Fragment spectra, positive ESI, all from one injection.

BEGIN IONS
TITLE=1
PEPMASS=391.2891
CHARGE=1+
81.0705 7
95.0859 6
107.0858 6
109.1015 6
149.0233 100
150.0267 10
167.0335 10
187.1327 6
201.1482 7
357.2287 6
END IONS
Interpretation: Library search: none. Formula: undetermined. By mass alone: 109.1015 C8H13+, 107.0858 C8H11+, 95.0859 C7H11+, 81.0705 C6H9+. Observed at 4.9 min.

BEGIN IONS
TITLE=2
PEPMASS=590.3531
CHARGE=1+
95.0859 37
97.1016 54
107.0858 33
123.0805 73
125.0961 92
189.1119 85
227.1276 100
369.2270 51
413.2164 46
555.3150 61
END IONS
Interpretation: Best ion formula, uncertain: C29H52NO11+. Observed at 4.7 min.
Annotated peaks: m/z 95.0859 C7H11+ | m/z 97.1016 C7H13+ | m/z 107.0858 C8H11+ | m/z 123.0805 C8H11O+ | m/z 125.0961 C8H13O+ | m/z 189.1119 C9H17O4+ | m/z 227.1276 C12H19O4+ | m/z 369.2270 C20H33O6+ | m/z 413.2164 C21H33O8+ (loss of C8H19NO3) | m/z 555.3150 C29H47O10+ (loss of H2O + NH3)

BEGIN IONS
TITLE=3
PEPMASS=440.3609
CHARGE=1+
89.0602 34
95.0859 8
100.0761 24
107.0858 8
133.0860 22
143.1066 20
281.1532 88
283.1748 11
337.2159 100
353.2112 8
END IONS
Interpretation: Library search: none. Formula: undetermined. By mass alone: 143.1066 C8H15O2+, 133.0860 C6H13O3+, 107.0858 C8H11+, 100.0761 C5H10NO+, 95.0859 C7H11+, 89.0602 C4H9O2+. Often a marker: 133.0860 (polyethylene glycol unit), 89.0602 (polyethylene glycol unit); isomers are possible. Observed at 4.8 min.

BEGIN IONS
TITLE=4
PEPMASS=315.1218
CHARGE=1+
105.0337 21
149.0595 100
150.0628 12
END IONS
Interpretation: Likely Diethylene glycol dibenzoate, O=C(OCCOCCOC(=O)c1ccccc1)c1ccccc1 or a close isomer (C18H18O5, [M+H]+). Observed at 5.0 min.
Annotated peaks: m/z 105.0337 C7H5O+ | m/z 149.0595 C9H9O2+ (loss of C9H10O3)
Ranked candidates for C18H18O5 [M+H]+: Diethylene glycol dibenzoate, O=C(OCCOCCOC(=O)c1ccccc1)c1ccccc1 (42%) | none of these (58%)

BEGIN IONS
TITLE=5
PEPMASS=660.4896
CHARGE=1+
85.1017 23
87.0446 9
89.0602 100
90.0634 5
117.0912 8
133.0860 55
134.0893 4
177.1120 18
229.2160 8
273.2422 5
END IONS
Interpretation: Tentatively CCCCCCCCCCOCCOCCOCCOCCOCCOCCOCCOCCOCCOCCOCCO or a related isomer (C32H66O12, [M+NH4]+). Class: Organooxygen compounds. Observed at 5.2 min.
Annotated peaks: m/z 85.1017 C6H13+ | m/z 87.0446 C4H7O2+ | m/z 89.0602 C4H9O2+ | m/z 117.0912 C6H13O2+ | m/z 133.0860 C6H13O3+ | m/z 177.1120 C8H17O4+ | m/z 229.2160 C14H29O2+ | m/z 273.2422 C16H33O3+
Ranked candidates for C32H66O12 [M+NH4]+: CCCCCCCCCCOCCOCCOCCOCCOCCOCCOCCOCCOCCOCCOCCO (57%) | none of these (43%)

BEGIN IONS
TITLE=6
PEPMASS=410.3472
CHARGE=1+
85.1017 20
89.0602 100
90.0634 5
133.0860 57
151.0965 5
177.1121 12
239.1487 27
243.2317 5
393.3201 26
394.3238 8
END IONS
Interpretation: Tentatively 2-[2-[2-[2-(2-undecoxyethoxy)ethoxy]ethoxy]ethoxy]ethanol, CCCCCCCCCCCOCCOCCOCCOCCOCCO or a related isomer (C21H44O6, [M+NH4]+). Class: Organooxygen compounds. Observed at 5.4 min.
Annotated peaks: m/z 85.1017 C6H13+ | m/z 151.0965 C6H15O4+ | m/z 239.1487 C10H23O6+ (loss of C11H25N) | m/z 393.3201 C21H45O6+ (loss of NH3)
Ranked candidates for C21H44O6 [M+NH4]+: 2-[2-[2-[2-(2-undecoxyethoxy)ethoxy]ethoxy]ethoxy]ethanol, CCCCCCCCCCCOCCOCCOCCOCCOCCO (65%) | CC(C)CCCCCCCCOCCOCCOCCOCCOCCO (5%) | none of these (30%)

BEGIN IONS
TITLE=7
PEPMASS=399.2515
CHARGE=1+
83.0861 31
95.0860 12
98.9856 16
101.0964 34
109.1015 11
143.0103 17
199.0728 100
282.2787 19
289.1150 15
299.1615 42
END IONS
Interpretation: Likely Tri(butoxyethyl)phosphate, CCCCOCCOP(=O)(OCCOCCCC)OCCOCCCC (C18H39O7P, [M+H]+). Class: Organic phosphoric acids and derivatives. Observed at 5.8 min.
Annotated peaks: m/z 83.0861 C6H11+ | m/z 95.0860 C7H11+ | m/z 101.0964 C6H13O+ | m/z 109.1015 C8H13+ | m/z 143.0103 C2H8O5P+ | m/z 199.0728 C6H16O5P+ | m/z 299.1615 C12H28O6P+ (loss of C6H12O)
Ranked candidates for C18H39O7P [M+H]+: Tri(butoxyethyl)phosphate, CCCCOCCOP(=O)(OCCOCCCC)OCCOCCCC (89%) | none of these (11%)

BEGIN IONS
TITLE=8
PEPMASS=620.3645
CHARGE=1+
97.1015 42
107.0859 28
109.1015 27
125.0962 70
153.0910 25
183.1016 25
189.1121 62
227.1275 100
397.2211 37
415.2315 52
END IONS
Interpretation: Best ion formula, uncertain: C30H54NO12+. Observed at 5.0 min.
Annotated peaks: m/z 97.1015 C7H13+ | m/z 107.0859 C8H11+ | m/z 109.1015 C8H13+ | m/z 125.0962 C8H13O+ | m/z 153.0910 C9H13O2+ | m/z 183.1016 C10H15O3+ | m/z 189.1121 C9H17O4+ | m/z 227.1275 C12H19O4+ | m/z 397.2211 C21H33O7+ | m/z 415.2315 C21H35O8+

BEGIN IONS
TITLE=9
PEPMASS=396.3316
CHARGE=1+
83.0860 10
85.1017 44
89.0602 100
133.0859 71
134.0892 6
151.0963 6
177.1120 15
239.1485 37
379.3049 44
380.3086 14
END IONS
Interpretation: Tentatively 2-[2-[2-[2-(2-decoxyethoxy)ethoxy]ethoxy]ethoxy]ethanol, CCCCCCCCCCOCCOCCOCCOCCOCCO or a related isomer (C20H42O6, [M+NH4]+). Class: Organooxygen compounds. Observed at 5.1 min.
Annotated peaks: m/z 83.0860 C6H11+ | m/z 85.1017 C6H13+ | m/z 89.0602 C4H9O2+ | m/z 133.0859 C6H13O3+ | m/z 151.0963 C6H15O4+ | m/z 177.1120 C8H17O4+ | m/z 239.1485 C10H23O6+ (loss of C10H23N) | m/z 379.3049 C20H43O6+ (loss of NH3)
Ranked candidates for C20H42O6 [M+NH4]+: 2-[2-[2-[2-(2-decoxyethoxy)ethoxy]ethoxy]ethoxy]ethanol, CCCCCCCCCCOCCOCCOCCOCCOCCO (51%) | CCCCC(C)CCCCOCCOCCOCCOCCOCCO (6%) | CCCCCCC(C)CCOCCOCCOCCOCCOCCO (5%) | CC(C)CCCCCCCOCCOCCOCCOCCOCCO (4%) | CCCCCC(C)CCCOCCOCCOCCOCCOCCO (4%) | none of these (30%)

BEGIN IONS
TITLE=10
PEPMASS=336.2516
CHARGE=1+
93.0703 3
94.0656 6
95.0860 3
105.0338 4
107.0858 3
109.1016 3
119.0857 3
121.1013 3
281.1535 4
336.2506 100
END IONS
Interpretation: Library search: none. Formula: undetermined. By mass alone: 121.1013 C9H13+, 119.0857 C9H11+, 109.1016 C8H13+, 107.0858 C8H11+, 95.0860 C7H11+, 94.0656 C6H8N+, 93.0703 C7H9+. Observed at 4.8 min.

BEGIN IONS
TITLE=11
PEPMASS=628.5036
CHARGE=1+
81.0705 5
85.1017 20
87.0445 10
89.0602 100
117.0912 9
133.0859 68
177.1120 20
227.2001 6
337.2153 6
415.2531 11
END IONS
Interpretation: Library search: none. Formula: undetermined. By mass alone: 133.0859 C6H13O3+, 117.0912 C6H13O2+, 89.0602 C4H9O2+, 87.0445 C4H7O2+, 85.1017 C6H13+. Often a marker: 133.0859 (polyethylene glycol unit), 89.0602 (polyethylene glycol unit); isomers are possible. Observed at 5.7 min.

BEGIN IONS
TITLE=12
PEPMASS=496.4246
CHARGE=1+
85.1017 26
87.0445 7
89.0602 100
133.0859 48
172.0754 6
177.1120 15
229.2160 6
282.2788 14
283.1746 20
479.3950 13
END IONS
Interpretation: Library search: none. Formula: undetermined. By mass alone: 133.0859 C6H13O3+, 89.0602 C4H9O2+, 87.0445 C4H7O2+, 85.1017 C6H13+. Often a marker: 133.0859 (polyethylene glycol unit), 89.0602 (polyethylene glycol unit); isomers are possible. Observed at 5.7 min.

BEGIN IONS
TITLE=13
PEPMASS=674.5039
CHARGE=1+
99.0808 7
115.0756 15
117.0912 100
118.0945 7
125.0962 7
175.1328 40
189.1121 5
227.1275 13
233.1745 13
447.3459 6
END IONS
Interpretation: Tentatively PPG (11), CC(O)COC(C)COC(C)COC(C)COC(C)COC(C)COC(C)COC(C)COC(C)COC(C)COC(C)CO (C33H68O12, [M+NH4]+). Class: Organooxygen compounds. Observed at 4.8 min.
Annotated peaks: m/z 99.0808 C6H11O+ | m/z 115.0756 C6H11O2+ | m/z 117.0912 C6H13O2+ | m/z 125.0962 C8H13O+ | m/z 175.1328 C9H19O3+ | m/z 189.1121 C9H17O4+ | m/z 227.1275 C12H19O4+ | m/z 233.1745 C12H25O4+
Ranked candidates for C33H68O12 [M+NH4]+: PPG (11), CC(O)COC(C)COC(C)COC(C)COC(C)COC(C)COC(C)COC(C)COC(C)COC(C)COC(C)CO (51%) | none of these (49%)

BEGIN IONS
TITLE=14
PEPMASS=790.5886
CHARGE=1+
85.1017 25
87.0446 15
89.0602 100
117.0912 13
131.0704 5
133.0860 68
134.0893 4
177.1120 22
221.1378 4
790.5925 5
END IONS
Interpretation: Ion C39H84NO14+, likely [M+NH4]+ of C39H80O14; structure open. Observed at 5.5 min.
Annotated peaks: m/z 85.1017 C6H13+ | m/z 87.0446 C4H7O2+ | m/z 89.0602 C4H9O2+ | m/z 117.0912 C6H13O2+ | m/z 131.0704 C6H11O3+ | m/z 133.0860 C6H13O3+ | m/z 177.1120 C8H17O4+ | m/z 221.1378 C10H21O5+ | m/z 790.5925 precursor
Ranked candidates for C39H80O14 [M+NH4]+: CCCCCCCCCCCCCOCCOCCOCCOCCOCCOCCOCCOCCOCCOCCOCCOCCOCCO (45%) | CC(C)CCCCCCCCCCOCCOCCOCCOCCOCCOCCOCCOCCOCCOCCOCCOCCOCCO (5%) | none of these (50%)

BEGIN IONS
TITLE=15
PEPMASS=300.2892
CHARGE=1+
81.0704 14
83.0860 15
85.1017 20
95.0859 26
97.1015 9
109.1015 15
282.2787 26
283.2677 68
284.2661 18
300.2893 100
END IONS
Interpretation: Composition C18H38NO2+; not identified further. Observed at 5.7 min.
Annotated peaks: m/z 81.0704 C6H9+ | m/z 83.0860 C6H11+ | m/z 85.1017 C6H13+ | m/z 95.0859 C7H11+ | m/z 97.1015 C7H13+ | m/z 109.1015 C8H13+ (loss of C10H25NO2) | m/z 282.2787 C18H36NO+ (loss of H2O) | m/z 300.2893 precursor

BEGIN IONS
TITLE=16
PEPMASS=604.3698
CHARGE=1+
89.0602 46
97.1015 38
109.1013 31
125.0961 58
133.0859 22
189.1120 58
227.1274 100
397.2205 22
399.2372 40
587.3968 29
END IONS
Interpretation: Best ion formula, uncertain: C30H54NO11+. Observed at 5.0 min.
Annotated peaks: m/z 89.0602 C4H9O2+ | m/z 97.1015 C7H13+ | m/z 109.1013 C8H13+ | m/z 125.0961 C8H13O+ | m/z 133.0859 C6H13O3+ | m/z 189.1120 C9H17O4+ | m/z 227.1274 C12H19O4+ | m/z 397.2205 C21H33O7+ | m/z 399.2372 C21H35O7+

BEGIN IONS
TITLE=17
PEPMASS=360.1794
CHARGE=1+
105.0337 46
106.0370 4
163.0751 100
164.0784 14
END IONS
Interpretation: Tentatively Di(propylene glycol) dibenzoate, CC(COCC(C)OC(=O)c1ccccc1)OC(=O)c1ccccc1 (C20H22O5, [M+NH4]+). Class: Benzene and substituted derivatives. Observed at 5.3 min.
Annotated peaks: m/z 105.0337 C7H5O+ | m/z 163.0751 C10H11O2+ (loss of C10H15NO3)
Ranked candidates for C20H22O5 [M+NH4]+: Di(propylene glycol) dibenzoate, CC(COCC(C)OC(=O)c1ccccc1)OC(=O)c1ccccc1 (63%) | 2-(2-benzoyloxypropoxy)propyl benzoate, CC(COC(=O)c1ccccc1)OCC(C)OC(=O)c1ccccc1 (14%) | 2-(1-benzoyloxypropan-2-yloxy)propyl benzoate, CC(COC(=O)c1ccccc1)OC(C)COC(=O)c1ccccc1 (6%) | 3-(3-benzoyloxypropoxy)propyl benzoate, O=C(OCCCOCCCOC(=O)c1ccccc1)c1ccccc1 (4%) | none of these (13%)

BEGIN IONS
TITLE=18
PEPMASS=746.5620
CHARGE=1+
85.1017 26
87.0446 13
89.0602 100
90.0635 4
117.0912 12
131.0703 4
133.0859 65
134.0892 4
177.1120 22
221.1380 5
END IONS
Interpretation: Tentatively CCCCCCCCCCCCCOCCOCCOCCOCCOCCOCCOCCOCCOCCOCCOCCOCCO or a related isomer (C37H76O13, [M+NH4]+). Observed at 5.5 min.
Annotated peaks: m/z 85.1017 C6H13+ | m/z 87.0446 C4H7O2+ | m/z 89.0602 C4H9O2+ | m/z 117.0912 C6H13O2+ | m/z 131.0703 C6H11O3+ | m/z 133.0859 C6H13O3+ | m/z 177.1120 C8H17O4+ | m/z 221.1380 C10H21O5+
Ranked candidates for C37H76O13 [M+NH4]+: CCCCCCCCCCCCCOCCOCCOCCOCCOCCOCCOCCOCCOCCOCCOCCOCCO (37%) | CC(C)CCCCCCCCCCOCCOCCOCCOCCOCCOCCOCCOCCOCCOCCOCCOCCO (4%) | none of these (59%)

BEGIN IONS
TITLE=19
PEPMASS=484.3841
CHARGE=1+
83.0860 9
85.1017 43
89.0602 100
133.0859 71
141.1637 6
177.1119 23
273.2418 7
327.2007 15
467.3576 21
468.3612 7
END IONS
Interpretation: Tentatively CCCCCCCCCCOCCOCCOCCOCCOCCOCCOCCO or a related isomer (C24H50O8, [M+NH4]+). Observed at 5.1 min.
Annotated peaks: m/z 83.0860 C6H11+ | m/z 85.1017 C6H13+ | m/z 89.0602 C4H9O2+ | m/z 133.0859 C6H13O3+ | m/z 141.1637 C10H21+ | m/z 177.1119 C8H17O4+ | m/z 327.2007 C14H31O8+ (loss of C10H23N) | m/z 467.3576 C24H51O8+ (loss of NH3)
Ranked candidates for C24H50O8 [M+NH4]+: CCCCCCCCCCOCCOCCOCCOCCOCCOCCOCCO (65%) | none of these (35%)

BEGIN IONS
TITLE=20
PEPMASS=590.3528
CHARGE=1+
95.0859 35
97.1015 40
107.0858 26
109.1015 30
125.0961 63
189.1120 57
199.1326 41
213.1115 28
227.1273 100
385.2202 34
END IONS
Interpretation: Best ion formula, uncertain: C29H52NO11+. A better scan would help confirm this. Observed at 5.0 min.
Annotated peaks: m/z 95.0859 C7H11+ | m/z 97.1015 C7H13+ | m/z 107.0858 C8H11+ | m/z 109.1015 C8H13+ | m/z 125.0961 C8H13O+ | m/z 189.1120 C9H17O4+ | m/z 199.1326 C11H19O3+ | m/z 213.1115 C11H17O4+ | m/z 227.1273 C12H19O4+ | m/z 385.2202 C20H33O7+

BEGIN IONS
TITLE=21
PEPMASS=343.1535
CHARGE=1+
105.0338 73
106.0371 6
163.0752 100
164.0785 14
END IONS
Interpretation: Tentatively Di(propylene glycol) dibenzoate, CC(COCC(C)OC(=O)c1ccccc1)OC(=O)c1ccccc1 (C20H22O5, [M+H]+). Class: Benzene and substituted derivatives. Observed at 5.4 min.
Annotated peaks: m/z 105.0338 C7H5O+ | m/z 163.0752 C10H11O2+ (loss of C10H12O3)
Ranked candidates for C20H22O5 [M+H]+: Di(propylene glycol) dibenzoate, CC(COCC(C)OC(=O)c1ccccc1)OC(=O)c1ccccc1 (61%) | 2-(2-benzoyloxypropoxy)propyl benzoate, CC(COC(=O)c1ccccc1)OCC(C)OC(=O)c1ccccc1 (11%) | 3-(3-benzoyloxypropoxy)propyl benzoate, O=C(OCCCOCCCOC(=O)c1ccccc1)c1ccccc1 (10%) | 2-(1-benzoyloxypropan-2-yloxy)propyl benzoate, CC(COC(=O)c1ccccc1)OC(C)COC(=O)c1ccccc1 (9%) | none of these (9%)

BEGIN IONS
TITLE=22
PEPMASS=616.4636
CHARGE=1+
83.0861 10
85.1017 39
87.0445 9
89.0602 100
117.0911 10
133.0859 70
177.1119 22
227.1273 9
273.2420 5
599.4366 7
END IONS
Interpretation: Tentatively CCCCCCCCCCOCCOCCOCCOCCOCCOCCOCCOCCOCCOCCO or a related isomer (C30H62O11, [M+NH4]+). Class: Organooxygen compounds. Observed at 5.1 min.
Annotated peaks: m/z 83.0861 C6H11+ | m/z 85.1017 C6H13+ | m/z 87.0445 C4H7O2+ | m/z 89.0602 C4H9O2+ | m/z 117.0911 C6H13O2+ | m/z 133.0859 C6H13O3+ | m/z 177.1119 C8H17O4+ | m/z 227.1273 C12H19O4+ | m/z 273.2420 C16H33O3+ | m/z 599.4366 C30H63O11+ (loss of NH3)
Ranked candidates for C30H62O11 [M+NH4]+: CCCCCCCCCCOCCOCCOCCOCCOCCOCCOCCOCCOCCOCCO (35%) | none of these (65%)

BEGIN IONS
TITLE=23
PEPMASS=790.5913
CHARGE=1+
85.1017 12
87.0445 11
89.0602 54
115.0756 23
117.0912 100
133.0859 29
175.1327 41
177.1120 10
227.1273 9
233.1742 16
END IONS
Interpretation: Best ion formula, uncertain: C39H84NO14+. A better scan would help confirm this. Observed at 5.2 min.
Annotated peaks: m/z 85.1017 C6H13+ | m/z 87.0445 C4H7O2+ | m/z 89.0602 C4H9O2+ | m/z 115.0756 C6H11O2+ | m/z 117.0912 C6H13O2+ | m/z 133.0859 C6H13O3+ | m/z 175.1327 C9H19O3+ | m/z 177.1120 C8H17O4+ | m/z 227.1273 C12H19O4+ | m/z 233.1742 C12H25O4+
Ranked candidates for C39H80O14 [M+NH4]+: CC(O)COC(C)COC(C)COC(C)COC(C)COC(C)COC(C)COC(C)COC(C)COC(C)COC(C)COC(C)COC(C)CO (47%) | none of these (53%)

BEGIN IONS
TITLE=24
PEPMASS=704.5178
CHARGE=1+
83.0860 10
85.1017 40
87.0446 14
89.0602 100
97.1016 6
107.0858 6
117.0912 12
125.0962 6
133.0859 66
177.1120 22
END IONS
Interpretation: Ion C34H74NO13+, likely [M+NH4]+ of C34H70O13; structure open. A better scan would help confirm this. Observed at 5.1 min.
Annotated peaks: m/z 83.0860 C6H11+ | m/z 85.1017 C6H13+ | m/z 87.0446 C4H7O2+ | m/z 89.0602 C4H9O2+ | m/z 97.1016 C7H13+ | m/z 107.0858 C8H11+ | m/z 117.0912 C6H13O2+ | m/z 125.0962 C8H13O+ | m/z 133.0859 C6H13O3+ | m/z 177.1120 C8H17O4+
Ranked candidates for C34H70O13 [M+NH4]+: CCCCCCCCCCOCCOCCOCCOCCOCCOCCOCCOCCOCCOCCOCCOCCO (48%) | none of these (52%)

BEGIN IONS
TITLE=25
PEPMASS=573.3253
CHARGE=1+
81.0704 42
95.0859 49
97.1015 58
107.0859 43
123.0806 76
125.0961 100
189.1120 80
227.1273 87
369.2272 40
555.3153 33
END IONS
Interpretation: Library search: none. Candidate ion formulas, none certain: C29H49O11+ (92% of fragment height). Under C29H49O11+: assigned ions: 555.3153 C29H47O10+, 369.2272 C20H33O6+, 227.1273 C12H19O4+, 189.1120 C9H17O4+, 125.0961 C8H13O+, 123.0806 C8H11O+, 107.0859 C8H11+, 97.1015 C7H13+, 95.0859 C7H11+, 81.0704 C6H9+. Neutral losses: H2O to 555.3153. Observed at 4.7 min.

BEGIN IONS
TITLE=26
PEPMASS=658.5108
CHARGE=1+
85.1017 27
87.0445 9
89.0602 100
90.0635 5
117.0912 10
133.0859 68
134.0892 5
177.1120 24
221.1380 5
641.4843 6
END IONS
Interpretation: Tentatively C13-Alcohol-10-ethoxylate, CCCCCCCCCCCCCOCCOCCOCCOCCOCCOCCOCCOCCOCCOCCO or a related isomer (C33H68O11, [M+NH4]+). Class: Organooxygen compounds. Observed at 5.5 min.
Annotated peaks: m/z 85.1017 C6H13+ | m/z 87.0445 C4H7O2+ | m/z 89.0602 C4H9O2+ | m/z 117.0912 C6H13O2+ | m/z 133.0859 C6H13O3+ | m/z 177.1120 C8H17O4+ | m/z 221.1380 C10H21O5+ | m/z 641.4843 C33H69O11+ (loss of NH3)
Ranked candidates for C33H68O11 [M+NH4]+: C13-Alcohol-10-ethoxylate, CCCCCCCCCCCCCOCCOCCOCCOCCOCCOCCOCCOCCOCCOCCO (41%) | CC(C)CCCCCCCCCCOCCOCCOCCOCCOCCOCCOCCOCCOCCOCCO (5%) | none of these (54%)

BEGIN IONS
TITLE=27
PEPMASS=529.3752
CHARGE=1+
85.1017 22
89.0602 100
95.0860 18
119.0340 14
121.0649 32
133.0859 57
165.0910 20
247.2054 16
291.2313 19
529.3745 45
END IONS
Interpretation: Best ion formula, uncertain: C29H53O8+. Observed at 5.5 min.
Annotated peaks: m/z 85.1017 C6H13+ | m/z 95.0860 C7H11+ | m/z 119.0340 C4H7O4+ | m/z 121.0649 C8H9O+ | m/z 165.0910 C10H13O2+ | m/z 247.2054 C17H27O+ | m/z 291.2313 C19H31O2+ | m/z 529.3745 precursor
Ranked candidates for C29H52O8 [M+H]+: CCCCCCCCCc1ccc(OCCOCCOCCOCCOCCOCCOCCO)cc1 (43%) | none of these (57%)

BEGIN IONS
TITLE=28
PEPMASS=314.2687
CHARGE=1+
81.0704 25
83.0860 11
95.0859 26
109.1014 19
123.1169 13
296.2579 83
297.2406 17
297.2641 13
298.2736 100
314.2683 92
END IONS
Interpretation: Composition C18H36NO3+; not identified further. Observed at 5.0 min.
Annotated peaks: m/z 81.0704 C6H9+ | m/z 83.0860 C6H11+ | m/z 95.0859 C7H11+ | m/z 109.1014 C8H13+ | m/z 123.1169 C9H15+ (loss of C9H21NO3) | m/z 296.2579 C18H34NO2+ (loss of H2O) | m/z 314.2683 precursor

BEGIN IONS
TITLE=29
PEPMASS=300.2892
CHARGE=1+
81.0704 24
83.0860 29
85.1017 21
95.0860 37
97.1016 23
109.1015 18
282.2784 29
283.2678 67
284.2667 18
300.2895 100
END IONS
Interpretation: Composition C18H38NO2+; not identified further. Class: Organonitrogen compounds. Observed at 5.8 min.
Annotated peaks: m/z 81.0704 C6H9+ | m/z 83.0860 C6H11+ | m/z 85.1017 C6H13+ | m/z 95.0860 C7H11+ | m/z 97.1016 C7H13+ | m/z 109.1015 C8H13+ (loss of C10H25NO2) | m/z 282.2784 C18H36NO+ (loss of H2O) | m/z 300.2895 precursor

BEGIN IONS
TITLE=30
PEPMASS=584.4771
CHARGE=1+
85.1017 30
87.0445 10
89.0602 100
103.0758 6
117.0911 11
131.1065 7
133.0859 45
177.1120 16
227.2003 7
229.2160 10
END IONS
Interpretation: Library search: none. Formula: undetermined. By mass alone: 133.0859 C6H13O3+, 131.1065 C7H15O2+, 117.0911 C6H13O2+, 103.0758 C5H11O2+, 89.0602 C4H9O2+, 87.0445 C4H7O2+, 85.1017 C6H13+. Often a marker: 133.0859 (polyethylene glycol unit), 89.0602 (polyethylene glycol unit); isomers are possible. Observed at 5.6 min.

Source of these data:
Organism listed for the study: Bike
Acquired on: Q Exactive
Preparation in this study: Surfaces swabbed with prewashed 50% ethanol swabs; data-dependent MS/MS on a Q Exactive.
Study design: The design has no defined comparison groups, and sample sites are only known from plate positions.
Sample: extract: 50% ethanol swab; material: swab of bike, helmet or lock surface; setting: bike and helmet surfaces
Data set: Wide MS Course Human Habitat Group 1
